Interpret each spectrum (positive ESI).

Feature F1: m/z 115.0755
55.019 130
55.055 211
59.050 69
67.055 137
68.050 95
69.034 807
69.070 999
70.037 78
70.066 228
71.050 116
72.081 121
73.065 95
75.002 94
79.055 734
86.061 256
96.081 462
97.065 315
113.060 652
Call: Precursor loses H2O to 97.065, 2 H2O to 79.055, CH2O2 to 69.070, C2H6O to 69.034. By mass alone: 113.060 C6H9O2+, 97.065 C6H9O+, 86.061 C4H8NO+, 73.065 C4H9O+, 71.050 C4H7O+, 70.066 C4H8N+, 69.070 C5H9+, 69.034 C4H5O+, 68.050 C4H6N+, 67.055 C5H7+, 59.050 C3H7O+, 55.055 C4H7+, 55.019 C3H3O+. RT = 5 s

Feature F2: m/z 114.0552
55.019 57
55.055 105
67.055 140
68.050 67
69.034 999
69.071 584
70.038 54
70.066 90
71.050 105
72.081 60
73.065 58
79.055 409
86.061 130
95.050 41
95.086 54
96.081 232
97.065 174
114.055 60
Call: Ion C5H8NO2+, likely [M+H]+ of C5H7NO2; structure open. RT = 6 s

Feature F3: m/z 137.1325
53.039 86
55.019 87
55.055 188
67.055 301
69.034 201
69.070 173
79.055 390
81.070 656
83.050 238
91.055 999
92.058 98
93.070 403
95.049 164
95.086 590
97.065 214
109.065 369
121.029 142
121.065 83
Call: Composition C10H17+; not identified further. Confidence 0.93. RT = 7 s.
Assigned peaks: 95.086 C7H11+ loss of C3H6; 93.070 C7H9+ loss of C3H8; 81.070 C6H9+ loss of C4H8; 79.055 C6H7+ loss of C4H10; 69.070 C5H9+ loss of C5H8; 67.055 C5H7+ loss of C5H10; 55.055 C4H7+ loss of C6H10; 53.039 C4H5+ loss of C6H12

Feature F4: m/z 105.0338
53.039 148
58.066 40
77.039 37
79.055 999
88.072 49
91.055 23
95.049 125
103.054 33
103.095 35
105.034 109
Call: By mass alone: 53.039 C4H5+. RT = 9 s

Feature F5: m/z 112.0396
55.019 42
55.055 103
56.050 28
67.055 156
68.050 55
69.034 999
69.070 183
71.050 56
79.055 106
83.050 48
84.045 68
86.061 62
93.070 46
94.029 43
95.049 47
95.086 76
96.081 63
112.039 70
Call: Ion formula probably C5H6NO2+. Confidence 0.77. RT = 9 s.
Assigned peaks: 112.039 C5H6NO2+ (precursor); 94.029 C5H4NO+ loss of H2O; 84.045 C4H6NO+ loss of CO; 69.034 C4H5O+ loss of HNCO; 68.050 C4H6N+ loss of CO2; 55.019 C3H3O+ loss of C2H3NO

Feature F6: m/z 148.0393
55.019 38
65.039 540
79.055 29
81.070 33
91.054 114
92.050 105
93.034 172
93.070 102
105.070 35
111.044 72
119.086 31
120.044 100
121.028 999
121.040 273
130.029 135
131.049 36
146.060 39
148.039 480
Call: Ion C8H6NO2+, likely [M+H]+ of C8H5NO2; structure open. Confidence 0.71. RT = 11 s.
Assigned peaks: 148.039 C8H6NO2+ (precursor); 121.028 C7H5O2+ loss of HCN; 120.044 C7H6NO+ loss of CO; 93.034 C6H5O+ loss of C2HNO; 92.050 C6H6N+ loss of C2O2; 65.039 C5H5+ loss of C3HNO2
Candidates for C8H5NO2 [M+H]+, with the chance of each: 2-hydroxybenzoyl cyanide, N#CC(=O)c1ccccc1O: 7%; Phthalimide, O=C1N=C(O)c2ccccc21: 6%; other: 87%

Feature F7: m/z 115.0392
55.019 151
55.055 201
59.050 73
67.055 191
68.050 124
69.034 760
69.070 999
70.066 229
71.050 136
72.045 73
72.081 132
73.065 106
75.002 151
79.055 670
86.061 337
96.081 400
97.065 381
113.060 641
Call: Precursor loses CO2 to 71.050, CH2O2 to 69.034, C2H4O2 to 55.019. By mass alone: 71.050 C4H7O+, 69.034 C4H5O+, 67.055 C5H7+, 59.050 C3H7O+, 55.055 C4H7+, 55.019 C3H3O+. RT = 13 s

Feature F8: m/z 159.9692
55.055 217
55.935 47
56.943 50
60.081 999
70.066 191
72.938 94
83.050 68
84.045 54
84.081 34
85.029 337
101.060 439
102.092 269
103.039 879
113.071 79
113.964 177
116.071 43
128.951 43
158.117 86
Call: Precursor loses CH2O2 to 113.964. RT = 14 s

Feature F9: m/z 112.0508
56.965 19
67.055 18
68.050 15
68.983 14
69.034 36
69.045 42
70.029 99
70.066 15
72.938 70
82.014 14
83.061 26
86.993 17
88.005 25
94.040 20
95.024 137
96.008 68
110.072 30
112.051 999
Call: Ion formula probably C4H6N3O+. RT = 16 s

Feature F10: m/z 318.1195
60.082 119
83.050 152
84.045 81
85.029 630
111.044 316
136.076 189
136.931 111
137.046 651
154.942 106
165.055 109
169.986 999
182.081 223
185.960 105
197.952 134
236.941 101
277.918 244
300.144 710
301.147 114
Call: By mass alone: 111.044 C6H7O2+, 85.029 C4H5O2+, 84.045 C4H6NO+, 83.050 C5H7O+, 60.082 C3H10N+. RT = 19 s

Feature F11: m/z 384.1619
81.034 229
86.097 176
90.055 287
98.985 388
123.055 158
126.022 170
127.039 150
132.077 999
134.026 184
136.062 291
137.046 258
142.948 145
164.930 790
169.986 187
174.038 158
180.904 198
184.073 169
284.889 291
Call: By mass alone: 90.055 C3H8NO2+, 86.097 C5H12N+, 81.034 C5H5O+. RT = 22 s

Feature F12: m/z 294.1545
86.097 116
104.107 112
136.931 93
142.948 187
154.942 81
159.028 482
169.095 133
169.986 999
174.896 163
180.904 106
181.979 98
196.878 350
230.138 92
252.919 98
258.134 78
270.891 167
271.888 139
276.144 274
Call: Ion formula probably C12H24NO7+. A better scan would help confirm this. Much of the strong signal is not assigned to this ion. RT = 22 s

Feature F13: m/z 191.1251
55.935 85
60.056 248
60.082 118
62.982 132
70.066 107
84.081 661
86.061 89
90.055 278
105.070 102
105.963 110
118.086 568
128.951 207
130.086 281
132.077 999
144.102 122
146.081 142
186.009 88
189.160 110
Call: By mass alone: 146.081 C6H12NO3+, 130.086 C6H12NO2+, 118.086 C5H12NO2+. RT = 23 s

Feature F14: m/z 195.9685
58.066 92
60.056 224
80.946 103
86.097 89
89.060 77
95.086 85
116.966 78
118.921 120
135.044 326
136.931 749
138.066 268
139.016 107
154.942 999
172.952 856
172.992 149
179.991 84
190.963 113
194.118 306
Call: Reads as metal adduct ion. Confidence 0.55. RT = 24 s

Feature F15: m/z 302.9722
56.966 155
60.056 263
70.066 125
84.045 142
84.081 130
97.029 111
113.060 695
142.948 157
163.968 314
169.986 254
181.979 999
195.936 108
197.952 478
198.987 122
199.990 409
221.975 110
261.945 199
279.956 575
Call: By mass alone: 97.029 C5H5O2+, 84.081 C5H10N+, 84.045 C4H6NO+, 70.066 C4H8N+. RT = 24 s

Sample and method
Acquired on: Q Exactive
Sample: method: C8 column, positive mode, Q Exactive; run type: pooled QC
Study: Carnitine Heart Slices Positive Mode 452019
